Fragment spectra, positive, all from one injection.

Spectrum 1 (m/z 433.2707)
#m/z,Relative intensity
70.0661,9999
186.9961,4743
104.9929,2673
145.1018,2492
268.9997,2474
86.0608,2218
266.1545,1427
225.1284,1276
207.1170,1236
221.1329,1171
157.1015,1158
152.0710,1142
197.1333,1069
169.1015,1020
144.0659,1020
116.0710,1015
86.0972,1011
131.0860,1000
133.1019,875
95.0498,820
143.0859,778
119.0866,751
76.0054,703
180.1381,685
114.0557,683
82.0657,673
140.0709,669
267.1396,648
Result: Ion formula probably C24H37N2O5+. Another ion of the same compound would help confirm this. Confidence 0.61. tR 12.0 min.
Annotated peaks: 70.0661: C4H8N+; 82.0657: C5H8N+; 86.0608: C4H8NO+; 86.0972: C5H12N+; 95.0498: C6H7O+; 114.0557: C5H8NO2+; 116.0710: C5H10NO2+; 119.0866: C9H11+; 131.0860: C10H11+; 133.1019: C10H13+; 140.0709: C7H10NO2+; 143.0859: C11H11+; 144.0659: C6H10NO3+; 145.1018: C11H13+; 152.0710: C8H10NO2+; 157.1015: C12H13+; 169.1015: C13H13+; 180.1381: C11H18NO+; 197.1333: C15H17+; 207.1170: C16H15+; 221.1329: C17H17+; 225.1284: C16H17O+

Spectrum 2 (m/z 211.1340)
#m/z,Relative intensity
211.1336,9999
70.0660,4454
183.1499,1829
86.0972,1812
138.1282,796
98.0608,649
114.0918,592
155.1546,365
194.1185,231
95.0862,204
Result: By mass alone: 86.0972 C5H12N+. tR 12.0 min.

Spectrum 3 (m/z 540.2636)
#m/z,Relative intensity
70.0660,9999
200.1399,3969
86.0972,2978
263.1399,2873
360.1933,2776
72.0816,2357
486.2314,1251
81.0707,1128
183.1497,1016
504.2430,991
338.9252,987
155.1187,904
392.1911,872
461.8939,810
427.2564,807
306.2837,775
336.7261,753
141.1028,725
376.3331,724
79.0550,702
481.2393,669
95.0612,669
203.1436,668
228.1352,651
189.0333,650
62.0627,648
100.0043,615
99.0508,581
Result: Ion formula probably C27H42NO8S+. Another ion of the same compound would help confirm this. Confidence 0.75. tR 12.0 min.
Annotated peaks: 70.0660: C4H8N+; 72.0816: C4H10N+; 79.0550: C6H7+; 81.0707: C6H9+; 86.0972: C5H12N+; 100.0043: C3H2NO3+; 203.1436: C14H19O+; 392.1911: C21H30NO4S+; 486.2314: C27H36NO5S+; 504.2430: C27H38NO6S+

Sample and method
Species: Bacillus amyloliquefaciens
Acquired on: Q Exactive
Preparation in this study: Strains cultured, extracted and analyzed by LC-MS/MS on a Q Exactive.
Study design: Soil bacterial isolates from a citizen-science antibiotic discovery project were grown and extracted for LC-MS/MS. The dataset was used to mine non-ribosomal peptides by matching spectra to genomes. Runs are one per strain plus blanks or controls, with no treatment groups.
Sample: strain: GZYCT-4
Dataset: Tiny Earth JGI strains Batch 1
Keywords: Tiny Earth, JGI, Antibiotic Discovery
MassIVE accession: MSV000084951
